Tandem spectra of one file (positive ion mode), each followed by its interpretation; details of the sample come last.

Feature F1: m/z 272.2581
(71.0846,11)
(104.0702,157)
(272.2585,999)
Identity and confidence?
Ion formula C16H34NO2+; adduct and structure open. Retention time: 10.6 min.
Chance of each structure for C16H33NO2 [M+H]+: 2-(Dodecyldimethylammonio)acetate, CCCCCCCCCCCC[N+](C)(C)CC(=O)[O-] 0.30; other 0.70
Peaks: 71.0846 C5H11+; 104.0702 C4H10NO2+ (loss of C12H24); 272.2585 C16H34NO2+ (precursor)

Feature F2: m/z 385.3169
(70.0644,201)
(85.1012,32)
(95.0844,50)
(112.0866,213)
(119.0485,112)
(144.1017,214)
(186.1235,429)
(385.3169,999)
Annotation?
[M+H]+ of C20H40N4O3; a weak lead is Ethyl lauroyl arginate, CCCCCCCCCCCC(=O)NC(CCCN=C(N)N)C(=O)OCC or something close to it. Likely class: Carboxylic acids and derivatives. Retention time: 11.4 min.
Chance of each structure for C20H40N4O3 [M+H]+: Ethyl lauroyl arginate, CCCCCCCCCCCC(=O)NC(CCCN=C(N)N)C(=O)OCC 0.61; other 0.39
Peaks: 70.0644 C4H8N+; 85.1012 C6H13+; 112.0866 C5H10N3+; 119.0485 C8H7O+; 144.1017 C7H14NO2+; 186.1235 C8H16N3O2+ (loss of C12H25NO); 385.3169 C20H41N4O3+ (precursor)

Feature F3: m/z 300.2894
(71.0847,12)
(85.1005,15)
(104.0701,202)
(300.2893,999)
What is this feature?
Likely formula C18H37NO2 ([M+H]+, ion C18H38NO2+). Retention time: 12.1 min.
Peaks: 71.0847 C5H11+; 85.1005 C6H13+; 104.0701 C4H10NO2+ (loss of C14H28); 300.2893 C18H38NO2+ (precursor)

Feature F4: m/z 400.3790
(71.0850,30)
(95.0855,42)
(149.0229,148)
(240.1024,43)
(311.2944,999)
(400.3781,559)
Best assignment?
Best ion formula, uncertain: C24H50NO3+. Retention time: 15.7 min.
Peaks: 95.0855 C7H11+; 311.2944 C20H39O2+ (loss of C4H11NO); 400.3781 C24H50NO3+ (precursor)

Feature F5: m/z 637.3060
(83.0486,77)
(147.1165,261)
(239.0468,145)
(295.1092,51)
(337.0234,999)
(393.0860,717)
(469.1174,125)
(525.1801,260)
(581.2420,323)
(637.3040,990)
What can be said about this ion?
[M+H]+ of C33H50O8P2; best candidate, uncertain: CC(C)(C)c1ccc(OP2(=O)OCC3(CO2)COP(=O)(Oc2ccc(C(C)(C)C)cc2C(C)(C)C)OC3)c(C(C)(C)C)c1. Retention time: 16.8 min.
Chance of each structure for C33H50O8P2 [M+H]+: CC(C)(C)c1ccc(OP2(=O)OCC3(CO2)COP(=O)(Oc2ccc(C(C)(C)C)cc2C(C)(C)C)OC3)c(C(C)(C)C)c1 0.63; other 0.37
Peaks: 83.0486 C5H7O+; 147.1165 C11H15+; 239.0468 C11H12O4P+; 295.1092 C15H20O4P+; 337.0234 C11H15O8P2+; 393.0860 C15H23O8P2+; 469.1174 C21H27O8P2+ (loss of C12H24); 525.1801 C25H35O8P2+ (loss of C8H16); 581.2420 C29H43O8P2+ (loss of C4H8); 637.3040 C33H51O8P2+ (precursor)

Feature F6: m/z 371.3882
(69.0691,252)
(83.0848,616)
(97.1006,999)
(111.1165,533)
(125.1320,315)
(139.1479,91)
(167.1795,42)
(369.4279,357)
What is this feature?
Likely formula C24H50O2 ([M+H]+, ion C24H51O2+). Likely class: Fatty Acyls. Retention time: 19.5 min.
Chance of each structure for C24H50O2 [M+H]+: tetracosane-1,14-diol, CCCCCCCCCCC(O)CCCCCCCCCCCCCO 0.12; tetracosane-1,15-diol, CCCCCCCCCC(O)CCCCCCCCCCCCCCO 0.09; tetracosane-1,12-diol, CCCCCCCCCCCCC(O)CCCCCCCCCCCO 0.08; 1,24-Tetracosanediol, OCCCCCCCCCCCCCCCCCCCCCCCCO 0.05; CCCCCCCCCCCC(O)CCCCCCCCCCCCO (in silico) 0.04; other 0.62
Peaks: 69.0691 C5H9+; 83.0848 C6H11+; 97.1006 C7H13+; 111.1165 C8H15+; 125.1320 C9H17+; 139.1479 C10H19+; 167.1795 C12H23+

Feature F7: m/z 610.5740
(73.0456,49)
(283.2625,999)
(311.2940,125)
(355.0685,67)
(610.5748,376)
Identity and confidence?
Best ion formula, uncertain: C38H76NO4+. Retention time: 22.9 min.
Peaks: 283.2625 C18H35O2+; 311.2940 C20H39O2+; 610.5748 C38H76NO4+ (precursor)

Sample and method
MS platform: impact II
This injection: run type: blank
Study: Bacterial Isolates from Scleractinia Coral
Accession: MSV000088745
